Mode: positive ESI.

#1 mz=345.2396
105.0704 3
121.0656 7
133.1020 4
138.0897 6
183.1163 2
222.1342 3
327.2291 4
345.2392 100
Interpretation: Best ion formula, uncertain: C20H34NaO3+. This ion alone may not settle the call. Eluted at 6.9 min.

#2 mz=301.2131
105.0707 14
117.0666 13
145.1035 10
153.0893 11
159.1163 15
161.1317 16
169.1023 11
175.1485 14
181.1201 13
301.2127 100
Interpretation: Best ion formula, uncertain: C18H30NaO2+. Eluted at 7.2 min.

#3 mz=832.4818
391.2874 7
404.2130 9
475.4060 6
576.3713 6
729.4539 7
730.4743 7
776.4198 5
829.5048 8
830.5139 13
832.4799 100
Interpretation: C44H67N5NaO9+; most likely C44H67N5O9 as [M+Na]+. No structure assigned. This scan alone may not settle the call. Confidence 0.85. Eluted at 7.2 min.
Possible structures for C44H67N5O9 [M+Na]+ (probability): Viequeamide C, C=CCCCC1OC(=O)C(C(C)C)NC(=O)C(C)N(C)C(=O)C2CCCN2C(=O)C(Cc2ccccc2)OC(=O)C(C(C)C)N(C)C(=O)C(C(C)C)NC(=O)C1(C)C, p=0.10; not listed, p=0.90
Peak assignments: 391.2874 C27H37NO+•; 776.4198 C40H59N5NaO9+ (loss of C4H8); 832.4799 precursor

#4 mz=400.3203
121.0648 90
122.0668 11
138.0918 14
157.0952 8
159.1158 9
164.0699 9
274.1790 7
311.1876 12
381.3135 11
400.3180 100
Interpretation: C26H42NO2+; most likely C26H41NO2 as [M+H]+. No structure assigned. Confidence 0.86. Eluted at 7.4 min.
Peak assignments: 121.0648 C8H9O+; 138.0918 C8H12NO+; 159.1158 C12H15+; 164.0699 C9H10NO2+; 274.1790 C17H24NO2+; 400.3180 precursor

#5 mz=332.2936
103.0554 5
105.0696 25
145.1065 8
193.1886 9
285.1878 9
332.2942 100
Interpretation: Best ion formula, uncertain: C22H38NO+. Eluted at 7.8 min.

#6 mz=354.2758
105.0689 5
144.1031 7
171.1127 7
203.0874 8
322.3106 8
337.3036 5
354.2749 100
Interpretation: Ion formula C22H37NNaO+; adduct and structure open. This ion alone may not settle the call. Eluted at 8.1 min.

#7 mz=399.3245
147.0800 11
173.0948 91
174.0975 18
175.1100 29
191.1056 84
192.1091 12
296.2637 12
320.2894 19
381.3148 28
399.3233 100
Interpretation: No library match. No confident formula. Mass differences fit H2O to 381.3148. Eluted at 8.2 min.

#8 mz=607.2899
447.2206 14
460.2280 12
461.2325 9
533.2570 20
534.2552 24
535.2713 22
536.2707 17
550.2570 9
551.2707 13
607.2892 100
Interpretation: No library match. No confident formula. Mass differences fit C6H10O4 to 461.2325. Eluted at 8.4 min.

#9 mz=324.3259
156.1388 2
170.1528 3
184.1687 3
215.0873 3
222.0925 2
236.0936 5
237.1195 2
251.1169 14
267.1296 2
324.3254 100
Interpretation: Best ion formula, uncertain: C21H42NO+. This scan alone may not settle the call. Eluted at 8.4 min.

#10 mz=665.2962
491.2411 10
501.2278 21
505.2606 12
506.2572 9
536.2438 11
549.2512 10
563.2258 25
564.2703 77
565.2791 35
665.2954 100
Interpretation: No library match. Formula candidates: C25H49N2O18+ 0.24. Eluted at 8.7 min.

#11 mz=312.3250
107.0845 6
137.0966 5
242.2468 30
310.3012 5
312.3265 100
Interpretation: C20H42NO+; most likely C20H41NO as [M+H]+. No structure assigned. Confidence 0.72. Eluted at 8.7 min.
Peak assignments: 107.0845 C8H11+; 242.2468 C15H32NO+ (loss of C5H10); 312.3265 precursor

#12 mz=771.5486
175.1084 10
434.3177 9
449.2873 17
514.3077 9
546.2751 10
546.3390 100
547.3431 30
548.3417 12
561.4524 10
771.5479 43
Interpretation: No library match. No confident formula. Eluted at 8.8 min.

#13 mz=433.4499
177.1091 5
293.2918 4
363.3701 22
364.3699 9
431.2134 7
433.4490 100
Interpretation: Best ion formula, uncertain: C29H57N2+. Eluted at 9.0 min.

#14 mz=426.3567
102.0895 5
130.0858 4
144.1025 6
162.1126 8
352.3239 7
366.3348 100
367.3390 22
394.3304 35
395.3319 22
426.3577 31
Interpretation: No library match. Formula candidates: C25H48NO4+ 0.62. If right, neutral C25H47NO4, [M+H]+. Assuming C25H48NO4+: fragments: 394.3304 C24H44NO3+, 366.3348 C23H44NO2+, 162.1126 C7H16NO3+, 130.0858 C6H12NO2+. Mass differences fit CH4O to 394.3304, C2H4O2 to 366.3348. Eluted at 9.2 min.

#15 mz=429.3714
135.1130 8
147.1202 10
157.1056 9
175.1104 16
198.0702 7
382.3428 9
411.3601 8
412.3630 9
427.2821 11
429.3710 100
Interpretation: Ion formula C29H49O2+; adduct and structure open. Eluted at 9.6 min.

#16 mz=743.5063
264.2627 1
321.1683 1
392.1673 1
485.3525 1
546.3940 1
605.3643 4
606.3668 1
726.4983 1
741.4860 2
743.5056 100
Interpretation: Best ion formula, uncertain: C42H72NaO9+. This ion alone may not settle the call. Eluted at 9.6 min.

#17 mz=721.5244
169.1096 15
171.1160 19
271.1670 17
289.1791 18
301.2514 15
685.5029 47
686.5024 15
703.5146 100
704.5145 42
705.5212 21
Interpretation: Best ion formula, uncertain: C42H73O9+. Confidence 0.52. Eluted at 9.7 min.
Possible structures for C42H72O9 [M+H]+ (probability): Ushikulides B, CCC(O)CC1OC2(CCC1C)CC1OC(=O)C=CC(C)C(O)C(C)C(O)CC(O)C(C)CCCCCC=CC(CC(C)C)C(=O)CC(O2)C1C, p=0.15; Pseudosporamicin C, CCCC1OC2(CCC1C)CC1OC(=O)C=CC(CC)C(O)C(C)C(O)CC(O)CC(O)C(C)C(O)CCC=CC=CC(CC)CCC(O2)C1C, p=0.03; not listed, p=0.82
Peak assignments: 171.1160 C13H15+; 271.1670 C18H23O2+; 289.1791 C18H25O3+; 301.2514 C21H33O+; 685.5029 C42H69O7+ (loss of 2 H2O); 703.5146 C42H71O8+ (loss of H2O)

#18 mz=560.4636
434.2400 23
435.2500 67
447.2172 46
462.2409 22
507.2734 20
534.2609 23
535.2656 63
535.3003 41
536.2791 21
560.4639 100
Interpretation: Ion formula C33H63NNaO4+; adduct and structure open. This ion alone may not settle the call. Much of the strong signal is not assigned to this ion. Eluted at 9.8 min.

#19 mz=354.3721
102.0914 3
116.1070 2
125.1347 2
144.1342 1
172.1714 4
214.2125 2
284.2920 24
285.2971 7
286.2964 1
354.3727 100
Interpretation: Ion formula C23H48NO+; adduct and structure open. This scan alone may not settle the call. Eluted at 9.9 min.

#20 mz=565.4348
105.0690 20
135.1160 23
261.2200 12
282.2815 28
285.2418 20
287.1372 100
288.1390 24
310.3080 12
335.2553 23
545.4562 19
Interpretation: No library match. No confident formula. Fragments with one fitting formula: 135.1160 C10H15+, 105.0690 C8H9+. Eluted at 10.4 min.

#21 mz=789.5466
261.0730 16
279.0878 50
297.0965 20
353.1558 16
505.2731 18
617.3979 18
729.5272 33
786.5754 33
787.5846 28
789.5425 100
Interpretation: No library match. No confident formula. Mass differences fit C2H4O2 to 729.5272. Eluted at 11.4 min.

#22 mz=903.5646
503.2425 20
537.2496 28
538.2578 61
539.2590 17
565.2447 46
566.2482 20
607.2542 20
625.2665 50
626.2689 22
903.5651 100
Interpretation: Best ion formula, uncertain: C55H75N4O7+. This ion alone may not settle the call. Confidence 0.60. Eluted at 11.6 min.
Peak assignments: 537.2496 C32H33N4O4+; 538.2578 C34H36NO5+; 565.2447 C33H33N4O5+; 607.2542 C35H35N4O6+; 625.2665 C35H37N4O7+; 903.5651 precursor

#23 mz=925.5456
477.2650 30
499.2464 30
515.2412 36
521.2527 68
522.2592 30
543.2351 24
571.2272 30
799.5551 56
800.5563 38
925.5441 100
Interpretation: Tentatively C=Cc1c(C)c2cc3nc(c4c5nc(cc6[nH]c(cc1[nH]2)c(C)c6CC)C(C)=C5C(=O)OC4(O)C(=O)OC)C(CCC(=O)OCC=C(C)CCCC(C)CCCC(C)CCCC(C)C)C3C or a related isomer (C55H74N4O7, [M+Na]+). Confidence 0.68. Eluted at 11.7 min.
Possible structures for C55H74N4O7 [M+Na]+ (probability): C=Cc1c(C)c2cc3nc(c4c5nc(cc6[nH]c(cc1[nH]2)c(C)c6CC)C(C)=C5C(=O)OC4(O)C(=O)OC)C(CCC(=O)OCC=C(C)CCCC(C)CCCC(C)CCCC(C)C)C3C, p=0.68; not listed, p=0.32
Peak assignments: 799.5551 C54H73NO4+•; 925.5441 precursor

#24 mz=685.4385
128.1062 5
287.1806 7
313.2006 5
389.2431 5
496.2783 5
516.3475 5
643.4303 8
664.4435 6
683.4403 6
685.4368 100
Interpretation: Best ion formula, uncertain: C42H63NaO4P+. This ion alone may not settle the call. Eluted at 11.7 min.

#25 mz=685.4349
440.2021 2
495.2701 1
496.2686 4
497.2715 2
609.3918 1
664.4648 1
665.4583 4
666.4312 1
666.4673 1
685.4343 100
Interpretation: Best ion formula, uncertain: C42H63NaO4P+. This ion alone may not settle the call. Eluted at 11.7 min.

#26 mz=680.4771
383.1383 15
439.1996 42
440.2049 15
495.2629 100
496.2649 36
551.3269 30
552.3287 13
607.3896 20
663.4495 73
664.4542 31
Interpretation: Likely Tris(2,4-di-tert-butylphenyl)phosphate, CC(C)(C)c1ccc(OP(=O)(Oc2ccc(C(C)(C)C)cc2C(C)(C)C)Oc2ccc(C(C)(C)C)cc2C(C)(C)C)c(C(C)(C)C)c1 (C42H63O4P, [M+NH4]+). Class: Organic phosphoric acids and derivatives. Confidence 0.83. Eluted at 11.7 min.
Possible structures for C42H63O4P [M+NH4]+ (probability): Tris(2,4-di-tert-butylphenyl)phosphate, CC(C)(C)c1ccc(OP(=O)(Oc2ccc(C(C)(C)C)cc2C(C)(C)C)Oc2ccc(C(C)(C)C)cc2C(C)(C)C)c(C(C)(C)C)c1, p=0.83; not listed, p=0.17
Peak assignments: 383.1383 C22H24O4P+; 439.1996 C26H32O4P+; 495.2629 C30H40O4P+; 551.3269 C34H48O4P+; 607.3896 C38H56O4P+ (loss of C4H11N); 663.4495 C42H64O4P+ (loss of NH3)

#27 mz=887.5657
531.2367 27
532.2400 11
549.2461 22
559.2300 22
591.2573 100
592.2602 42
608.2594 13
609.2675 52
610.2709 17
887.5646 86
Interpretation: Best ion formula, uncertain: C55H75N4O6+. This scan alone may not settle the call. Confidence 0.68. Eluted at 11.8 min.
Possible structures for C55H74N4O6 [M+H]+ (probability): Bacteriochlorophyll B, CC=C1c2cc3[nH]c4c(c3C)C(=O)C(C(=O)OC)c4c3nc(cc4[nH]c(cc(n2)C1C)c(C(C)=O)c4C)C(C)C3CCC(=O)OCC=C(C)CCCC(C)CCCC(C)CCCC(C)C, p=0.24; C=Cc1c2[nH]c(c1C)C=C1NC(=C3c4[nH]c(c(C)c4C(=O)C3C(=O)OC)C=c3[nH]c(c(C=O)c3CC)=C2)C(CCC(=O)OCC=C(C)CCCC(C)CCCC(C)CCCC(C)C)C1C, p=0.03; not listed, p=0.73
Peak assignments: 531.2367 C33H31N4O3+; 549.2461 C33H33N4O4+; 559.2300 C34H31N4O4+; 591.2573 C35H35N4O5+; 608.2594 C35H36N4O6+•; 609.2675 C35H37N4O6+; 887.5646 precursor

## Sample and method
Organism: Alcyonacea (coral)
MS platform: maXis 4G
Preparation in this study: Extracts analysed on a maXis 4G Q-TOF mass spectrometer.
Method: maXis 4G, LC-MS/MS
Material: coral extract
Dataset: SIO coral
